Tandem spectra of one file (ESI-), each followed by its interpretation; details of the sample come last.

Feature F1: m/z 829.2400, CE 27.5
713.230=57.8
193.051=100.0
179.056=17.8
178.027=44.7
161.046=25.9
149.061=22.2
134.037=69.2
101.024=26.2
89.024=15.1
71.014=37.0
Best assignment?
Best ion formula, uncertain: C36H45O22-.
Annotated peaks: 71.014 = C3H3O2- | 89.024 = C3H5O3- | 101.024 = C4H5O3- | 134.037 = C8H6O2-• | 149.061 = C9H9O2- | 161.046 = C6H9O5- | 178.027 = C9H6O4-• | 179.056 = C6H11O6- | 193.051 = C10H9O4- | 713.230 = C32H41O18-

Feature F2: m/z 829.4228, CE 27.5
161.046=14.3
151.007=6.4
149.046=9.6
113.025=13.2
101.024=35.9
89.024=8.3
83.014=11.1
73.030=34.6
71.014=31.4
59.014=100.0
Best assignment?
Best ion formula, uncertain: C41H65O17-.
Annotated peaks: 59.014 = C2H3O2- | 71.014 = C3H3O2- | 73.030 = C3H5O2- | 83.014 = C4H3O2- | 89.024 = C3H5O3- | 101.024 = C4H5O3- | 113.025 = C5H5O3- | 149.046 = C5H9O5- | 161.046 = C6H9O5-

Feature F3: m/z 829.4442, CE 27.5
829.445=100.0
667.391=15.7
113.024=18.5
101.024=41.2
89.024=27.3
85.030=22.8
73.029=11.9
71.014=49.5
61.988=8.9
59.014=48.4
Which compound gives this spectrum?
Best ion formula, uncertain: C38H69O19-.
Annotated peaks: 59.014 = C2H3O2- | 71.014 = C3H3O2- | 73.029 = C3H5O2- | 85.030 = C4H5O2- | 89.024 = C3H5O3- | 101.024 = C4H5O3- | 113.024 = C5H5O3- | 667.391 = C32H59O14- | 829.445 = precursor

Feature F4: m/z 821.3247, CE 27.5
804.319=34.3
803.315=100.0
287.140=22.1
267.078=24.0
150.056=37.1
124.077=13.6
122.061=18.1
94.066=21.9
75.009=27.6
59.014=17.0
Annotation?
Precursor loses H2O to 803.315. By mass alone: 124.077 C7H10NO-, 122.061 C7H8NO-, 94.066 C6H8N-, 75.009 C2H3O3-, 59.014 C2H3O2-.

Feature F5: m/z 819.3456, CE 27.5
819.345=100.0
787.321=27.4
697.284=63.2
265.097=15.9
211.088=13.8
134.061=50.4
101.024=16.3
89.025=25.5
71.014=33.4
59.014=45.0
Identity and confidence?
Precursor loses CH4O to 787.321. By mass alone: 101.024 C4H5O3-, 89.025 C3H5O3-, 71.014 C3H3O2-, 59.014 C2H3O2-. Often a marker: 89.025 (lactate); isomers are possible.

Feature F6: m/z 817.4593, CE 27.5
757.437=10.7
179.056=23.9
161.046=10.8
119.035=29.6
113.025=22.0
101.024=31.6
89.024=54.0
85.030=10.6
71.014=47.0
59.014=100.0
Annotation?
Best ion formula, uncertain: C41H69O16-. Class: Steroids and steroid derivatives.
Annotated peaks: 59.014 = C2H3O2- | 71.014 = C3H3O2- | 85.030 = C4H5O2- | 89.024 = C3H5O3- | 101.024 = C4H5O3- | 113.025 = C5H5O3- | 119.035 = C4H7O4- | 161.046 = C6H9O5- | 179.056 = C6H11O6- | 757.437 = C39H65O14- loss of C2H4O2

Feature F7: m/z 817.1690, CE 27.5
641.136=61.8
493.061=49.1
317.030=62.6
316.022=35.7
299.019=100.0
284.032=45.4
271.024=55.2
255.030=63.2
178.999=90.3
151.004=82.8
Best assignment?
C33H37O24-; most likely C33H38O24 as [M-H]-. No structure assigned.
Annotated peaks: 316.022 = C15H8O8-• | 317.030 = C15H9O8- | 641.136 = C27H29O18-

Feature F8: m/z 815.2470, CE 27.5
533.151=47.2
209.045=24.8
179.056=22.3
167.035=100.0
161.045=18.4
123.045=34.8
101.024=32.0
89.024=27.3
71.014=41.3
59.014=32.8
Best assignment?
By mass alone: 123.045 C7H7O2-, 101.024 C4H5O3-, 89.024 C3H5O3-, 71.014 C3H3O2-, 59.014 C2H3O2-. Often a marker: 89.024 (lactate); isomers are possible.

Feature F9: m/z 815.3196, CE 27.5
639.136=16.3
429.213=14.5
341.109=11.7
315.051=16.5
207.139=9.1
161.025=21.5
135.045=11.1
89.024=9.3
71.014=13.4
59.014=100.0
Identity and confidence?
By mass alone: 89.024 C3H5O3-, 71.014 C3H3O2-, 59.014 C2H3O2-.

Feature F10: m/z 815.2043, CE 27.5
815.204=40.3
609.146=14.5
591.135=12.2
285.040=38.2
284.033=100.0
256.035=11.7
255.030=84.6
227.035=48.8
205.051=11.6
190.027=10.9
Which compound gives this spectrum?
Tentatively COc1cc(C=CC(=O)OC2C(OC3C(Oc4c(-c5ccc(O)cc5)oc5cc(O)cc(O)c5c4=O)OC(CO)C(O)C3O)OC(CO)C(O)C2O)cc(OC)c1O or a related isomer (C38H40O20, [M-H]-). Class: Flavonoids.
Candidates for C38H40O20 [M-H]-, with the chance of each: COc1cc(C=CC(=O)OC2C(OC3C(Oc4c(-c5ccc(O)cc5)oc5cc(O)cc(O)c5c4=O)OC(CO)C(O)C3O)OC(CO)C(O)C2O)cc(OC)c1O, p=21% | COc1cc(C=CC(=O)OC2C(COC3OC(CO)C(O)C(O)C3O)OC(Oc3cc4c(O)cc(=O)cc-4oc3-c3ccc(O)c(O)c3)C(O)C2O)cc(OC)c1O, p=9% | COc1cc(C=CC(=O)OCC2OC(OC3C(Oc4c(-c5ccc(O)cc5)oc5cc(O)cc(O)c5c4=O)OC(CO)C(O)C3O)C(O)C(O)C2O)cc(OC)c1O, p=5% | COc1cc(C=CC(=O)OC2C(OC3C(CO)OC(Oc4c(-c5ccc(O)cc5)oc5cc(O)cc(O)c5c4=O)C(O)C3O)OC(CO)C(O)C2O)cc(OC)c1O, p=4% | other, p=61%
Annotated peaks: 190.027 = C10H6O4-• | 205.051 = C11H9O4- | 227.035 = C13H7O4- | 284.033 = C15H8O6-• | 591.135 = C27H27O15- | 609.146 = C27H29O16- | 815.204 = precursor

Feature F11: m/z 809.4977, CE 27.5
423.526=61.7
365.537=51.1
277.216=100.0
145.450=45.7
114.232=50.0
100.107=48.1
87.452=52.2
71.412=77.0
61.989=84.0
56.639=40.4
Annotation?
Best ion formula, uncertain: C44H74O11P-. Much of the strong signal is not assigned to this ion.

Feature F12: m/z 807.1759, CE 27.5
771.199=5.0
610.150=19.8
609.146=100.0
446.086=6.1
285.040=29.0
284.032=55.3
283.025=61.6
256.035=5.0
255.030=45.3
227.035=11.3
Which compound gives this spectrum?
Tentatively O=c1c(OC2OC(CO)C(OC3OC(CO)C(O)C(O)C3O)C(O)C2O)c(-c2ccc(O)cc2)oc2cc(OC3OC(CO)C(O)C(O)C3O)cc(O)c12 or a related isomer (C33H40O21, [M+Cl]-).
Candidates for C33H40O21 [M+Cl]-, with the chance of each: O=c1c(OC2OC(CO)C(OC3OC(CO)C(O)C(O)C3O)C(O)C2O)c(-c2ccc(O)cc2)oc2cc(OC3OC(CO)C(O)C(O)C3O)cc(O)c12, p=4% | Kaempferol 3,7,4'-O-triglucoside, O=c1c(OC2OC(CO)C(O)C(O)C2O)c(-c2ccc(OC3OC(CO)C(O)C(O)C3O)cc2)oc2cc(OC3OC(CO)C(O)C(O)C3O)cc(O)c12, p=4% | Kaempferol 3-sophoroside-7-glucoside, O=c1c(OC2OC(CO)C(O)C(O)C2OC2OC(CO)C(O)C(O)C2O)c(-c2ccc(O)cc2)oc2cc(OC3OC(CO)C(O)C(O)C3O)cc(O)c12, p=3% | other, p=89%
Annotated peaks: 227.035 = C13H7O4- | 284.032 = C15H8O6-• | 285.040 = C15H9O6- | 771.199 = C33H39O21- loss of HCl

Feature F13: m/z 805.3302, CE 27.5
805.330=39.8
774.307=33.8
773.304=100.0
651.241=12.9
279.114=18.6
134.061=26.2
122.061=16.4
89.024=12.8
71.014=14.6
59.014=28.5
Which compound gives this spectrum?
Tentatively C=CC1=C(C)C(Cc2[nH]c(C3c4[nH]c(Cc5[nH]c(C=O)c(C)c5CCOC5OC(CO)C(O)C(O)C5O)c(C)c4C(=O)C3C(=O)OC)c(CCC(=O)O)c2C)NC1=O or a related isomer (C41H50N4O13, [M-H]-).
Candidates for C41H50N4O13 [M-H]-, with the chance of each: C=CC1=C(C)C(Cc2[nH]c(C3c4[nH]c(Cc5[nH]c(C=O)c(C)c5CCOC5OC(CO)C(O)C(O)C5O)c(C)c4C(=O)C3C(=O)OC)c(CCC(=O)O)c2C)NC1=O, p=62% | other, p=38%
Annotated peaks: 59.014 = C2H3O2- | 71.014 = C3H3O2- | 89.024 = C3H5O3- | 122.061 = C7H8NO- | 134.061 = C8H8NO- | 279.114 = C17H15N2O2- | 773.304 = C40H45N4O12- loss of CH4O | 805.330 = precursor

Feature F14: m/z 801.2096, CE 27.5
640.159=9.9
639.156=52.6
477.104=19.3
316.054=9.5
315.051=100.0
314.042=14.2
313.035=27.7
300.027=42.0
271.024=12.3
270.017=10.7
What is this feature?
Tentatively COc1cc(-c2oc3cc(OC4OC(COC5OC(CO)C(O)C(O)C5O)C(O)C(O)C4O)cc(O)c3c(=O)c2OC2OC(CO)C(O)C(O)C2O)ccc1O or a related isomer (C34H42O22, [M-H]-).
Annotated peaks: 300.027 = C15H8O7-• | 313.035 = C16H9O7- | 315.051 = C16H11O7- | 477.104 = C22H21O12- | 639.156 = C28H31O17-

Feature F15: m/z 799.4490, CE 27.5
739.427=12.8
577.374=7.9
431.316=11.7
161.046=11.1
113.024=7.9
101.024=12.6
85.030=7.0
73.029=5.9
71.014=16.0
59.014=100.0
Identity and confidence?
Best ion formula, uncertain: C41H67O15-.
Annotated peaks: 59.014 = C2H3O2- | 71.014 = C3H3O2- | 73.029 = C3H5O2- | 85.030 = C4H5O2- | 101.024 = C4H5O3- | 113.024 = C5H5O3- | 161.046 = C6H9O5- | 431.316 = C27H43O4- | 577.374 = C33H53O8- | 739.427 = C39H63O13- loss of C2H4O2

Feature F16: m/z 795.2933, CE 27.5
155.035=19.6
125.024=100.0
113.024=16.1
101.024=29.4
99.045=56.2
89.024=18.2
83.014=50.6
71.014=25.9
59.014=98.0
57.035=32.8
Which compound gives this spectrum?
Best ion formula, uncertain: C34H51O21-.
Annotated peaks: 57.035 = C3H5O- | 59.014 = C2H3O2- | 71.014 = C3H3O2- | 83.014 = C4H3O2- | 89.024 = C3H5O3- | 99.045 = C5H7O2- | 101.024 = C4H5O3- | 113.024 = C5H5O3- | 125.024 = C6H5O3- | 155.035 = C7H7O4-

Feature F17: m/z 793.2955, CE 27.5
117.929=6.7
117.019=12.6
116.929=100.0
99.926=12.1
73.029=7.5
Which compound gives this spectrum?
By mass alone: 117.019 C4H5O4-, 73.029 C3H5O2-.

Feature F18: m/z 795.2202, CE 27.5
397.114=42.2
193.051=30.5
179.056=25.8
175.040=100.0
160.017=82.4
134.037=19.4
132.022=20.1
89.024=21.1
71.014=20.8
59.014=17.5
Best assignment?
Best ion formula, uncertain: C32H43O23-.
Annotated peaks: 59.014 = C2H3O2- | 71.014 = C3H3O2- | 89.024 = C3H5O3- | 134.037 = C8H6O2-• | 175.040 = C10H7O3- | 179.056 = C6H11O6- | 193.051 = C10H9O4- | 397.114 = C18H21O10-

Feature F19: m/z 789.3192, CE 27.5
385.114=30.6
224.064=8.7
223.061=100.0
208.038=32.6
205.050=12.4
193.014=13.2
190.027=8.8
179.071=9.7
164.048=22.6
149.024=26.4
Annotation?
Best ion formula, uncertain: C36H53O19-.
Annotated peaks: 149.024 = C8H5O3- | 164.048 = C9H8O3-• | 179.071 = C10H11O3- | 193.014 = C9H5O5- | 205.050 = C11H9O4- | 208.038 = C10H8O5-• | 223.061 = C11H11O5- | 385.114 = C17H21O10-

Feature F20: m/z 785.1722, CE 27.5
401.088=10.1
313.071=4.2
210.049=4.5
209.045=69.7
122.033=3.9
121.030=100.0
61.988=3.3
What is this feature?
Tentatively O=C(O)c1ccc(C(=O)OCCOC(=O)c2ccc(C(=O)OCCOC(=O)c3ccc(C(=O)OCCOC(=O)c4ccc(C(=O)OCCO)cc4)cc3)cc2)cc1 (C40H34O17, [M-H]-).
Candidates for C40H34O17 [M-H]-, with the chance of each: O=C(O)c1ccc(C(=O)OCCOC(=O)c2ccc(C(=O)OCCOC(=O)c3ccc(C(=O)OCCOC(=O)c4ccc(C(=O)OCCO)cc4)cc3)cc2)cc1, p=67% | other, p=33%
Annotated peaks: 121.030 = C7H5O2- | 209.045 = C10H9O5- | 313.071 = C17H13O6- | 401.088 = C20H17O9-

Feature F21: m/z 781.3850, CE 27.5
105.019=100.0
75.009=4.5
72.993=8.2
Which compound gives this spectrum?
By mass alone: 105.019 C3H5O4-, 72.993 C2HO3-.

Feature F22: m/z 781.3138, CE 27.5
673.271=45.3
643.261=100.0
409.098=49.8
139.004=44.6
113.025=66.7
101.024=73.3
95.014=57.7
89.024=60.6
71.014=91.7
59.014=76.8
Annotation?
Best ion formula, uncertain: C34H53O20-.
Annotated peaks: 59.014 = C2H3O2- | 71.014 = C3H3O2- | 89.024 = C3H5O3- | 95.014 = C5H3O2- | 101.024 = C4H5O3- | 113.025 = C5H5O3- | 409.098 = C15H21O13- | 643.261 = C30H43O15- | 673.271 = C31H45O16-

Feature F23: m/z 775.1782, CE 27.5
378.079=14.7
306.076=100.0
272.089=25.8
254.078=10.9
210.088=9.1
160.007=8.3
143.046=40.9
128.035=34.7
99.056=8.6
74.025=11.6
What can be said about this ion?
By mass alone: 143.046 C5H7N2O3-, 128.035 C5H6NO3-, 99.056 C4H7N2O-, 74.025 C2H4NO2-.

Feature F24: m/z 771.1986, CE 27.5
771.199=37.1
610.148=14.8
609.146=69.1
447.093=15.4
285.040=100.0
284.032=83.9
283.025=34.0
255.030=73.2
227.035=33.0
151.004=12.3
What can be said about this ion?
Tentatively O=c1c(OC2OC(CO)C(OC3OC(CO)C(O)C(O)C3O)C(O)C2O)c(-c2ccc(O)cc2)oc2cc(OC3OC(CO)C(O)C(O)C3O)cc(O)c12 or a related isomer (C33H40O21, [M-H]-).
Candidates for C33H40O21 [M-H]-, with the chance of each: Kaempferol 3-sophoroside-7-glucoside, O=c1c(OC2OC(CO)C(O)C(O)C2OC2OC(CO)C(O)C(O)C2O)c(-c2ccc(O)cc2)oc2cc(OC3OC(CO)C(O)C(O)C3O)cc(O)c12, p=20% | O=c1c(OC2OC(CO)C(OC3OC(CO)C(O)C(O)C3O)C(O)C2O)c(-c2ccc(O)cc2)oc2cc(OC3OC(CO)C(O)C(O)C3O)cc(O)c12, p=11% | Kaempferol 3,7,4'-O-triglucoside, O=c1c(OC2OC(CO)C(O)C(O)C2O)c(-c2ccc(OC3OC(CO)C(O)C(O)C3O)cc2)oc2cc(OC3OC(CO)C(O)C(O)C3O)cc(O)c12, p=5% | Kaempferol 3-gentiobioside-7-glucoside, O=c1c(OC2OC(COC3OC(CO)C(O)C(O)C3O)C(O)C(O)C2O)c(-c2ccc(O)cc2)oc2cc(OC3OC(CO)C(O)C(O)C3O)cc(O)c12, p=4% | other, p=60%
Annotated peaks: 227.035 = C13H7O4- | 284.032 = C15H8O6-• | 285.040 = C15H9O6- | 447.093 = C21H19O11- | 609.146 = C27H29O16- | 771.199 = precursor

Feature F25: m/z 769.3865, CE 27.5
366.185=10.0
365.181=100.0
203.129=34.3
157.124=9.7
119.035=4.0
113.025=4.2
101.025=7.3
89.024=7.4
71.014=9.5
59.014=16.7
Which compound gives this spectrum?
By mass alone: 157.124 C9H17O2-, 101.025 C4H5O3-, 89.024 C3H5O3-, 71.014 C3H3O2-, 59.014 C2H3O2-.

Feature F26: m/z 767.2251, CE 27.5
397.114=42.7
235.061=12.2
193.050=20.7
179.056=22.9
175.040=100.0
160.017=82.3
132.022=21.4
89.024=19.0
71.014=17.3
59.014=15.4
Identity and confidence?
C31H43O22-; most likely C30H42O20 as [M+HCOO]-. No structure assigned.
Annotated peaks: 59.014 = C2H3O2- | 71.014 = C3H3O2- | 89.024 = C3H5O3- | 175.040 = C10H7O3- | 179.056 = C6H11O6- | 193.050 = C10H9O4- | 235.061 = C12H11O5- | 397.114 = C18H21O10-

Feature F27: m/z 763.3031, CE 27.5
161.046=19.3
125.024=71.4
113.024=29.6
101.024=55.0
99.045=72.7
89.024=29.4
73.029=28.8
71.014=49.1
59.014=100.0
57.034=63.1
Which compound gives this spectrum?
Best ion formula, uncertain: C34H51O19-.
Annotated peaks: 57.034 = C3H5O- | 59.014 = C2H3O2- | 71.014 = C3H3O2- | 73.029 = C3H5O2- | 89.024 = C3H5O3- | 99.045 = C5H7O2- | 101.024 = C4H5O3- | 113.024 = C5H5O3- | 125.024 = C6H5O3- | 161.046 = C6H9O5-

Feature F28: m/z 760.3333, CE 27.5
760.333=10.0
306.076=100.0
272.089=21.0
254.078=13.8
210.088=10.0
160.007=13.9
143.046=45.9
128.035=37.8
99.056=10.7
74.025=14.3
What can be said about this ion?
By mass alone: 143.046 C5H7N2O3-, 128.035 C5H6NO3-, 99.056 C4H7N2O-, 74.025 C2H4NO2-.

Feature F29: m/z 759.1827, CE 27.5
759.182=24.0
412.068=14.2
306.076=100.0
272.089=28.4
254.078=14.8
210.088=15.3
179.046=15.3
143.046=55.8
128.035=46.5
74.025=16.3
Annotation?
By mass alone: 143.046 C5H7N2O3-, 128.035 C5H6NO3-, 74.025 C2H4NO2-. Often a marker: 74.025 (glycinate); isomers are possible.

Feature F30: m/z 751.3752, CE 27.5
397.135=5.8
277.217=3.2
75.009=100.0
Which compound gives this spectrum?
Candidate ion formulas, none certain: C40H55N4O8S- (score 0.10, explains 100%). By mass alone: 75.009 C2H3O3-.

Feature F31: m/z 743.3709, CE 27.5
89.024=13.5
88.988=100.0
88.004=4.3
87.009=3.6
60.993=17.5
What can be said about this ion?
Candidate ion formulas, none certain: C46H51N2O7- (score 0.39, explains 96%). By mass alone: 89.024 C3H5O3-.

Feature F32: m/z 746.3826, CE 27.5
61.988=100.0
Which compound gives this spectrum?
Candidate ion formulas, none certain: C32H60NO18- (score 0.90, explains 100%).

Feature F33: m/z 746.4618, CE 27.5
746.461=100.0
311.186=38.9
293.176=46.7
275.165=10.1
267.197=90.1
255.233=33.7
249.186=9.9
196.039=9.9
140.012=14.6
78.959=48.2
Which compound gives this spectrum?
Best ion formula, uncertain: C38H69NO11P-.
Annotated peaks: 78.959 = O3P- | 140.012 = C2H7NO4P- | 196.039 = C5H11NO5P- | 249.186 = C16H25O2- | 255.233 = C16H31O2- | 267.197 = C16H27O3- | 293.176 = C17H25O4- | 311.186 = C17H27O5- | 746.461 = precursor

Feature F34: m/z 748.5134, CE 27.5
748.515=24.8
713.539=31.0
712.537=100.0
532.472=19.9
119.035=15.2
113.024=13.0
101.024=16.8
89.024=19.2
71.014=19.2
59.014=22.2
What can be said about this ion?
Tentatively the lipid HexCer 34:2;O3 (C40H75NO9, [M+Cl]-).
Annotated peaks: 59.014 = C2H3O2- | 71.014 = C3H3O2- | 89.024 = C3H5O3- | 101.024 = C4H5O3- | 113.024 = C5H5O3- | 119.035 = C4H7O4- | 712.537 = C40H74NO9- loss of HCl | 748.515 = precursor

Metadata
Species named by the depositors: Allium macrostemon
MS platform: Q Exactive
Dataset: Reference metabolome of Allium macrostemon, several tissues, redundant spectra removed
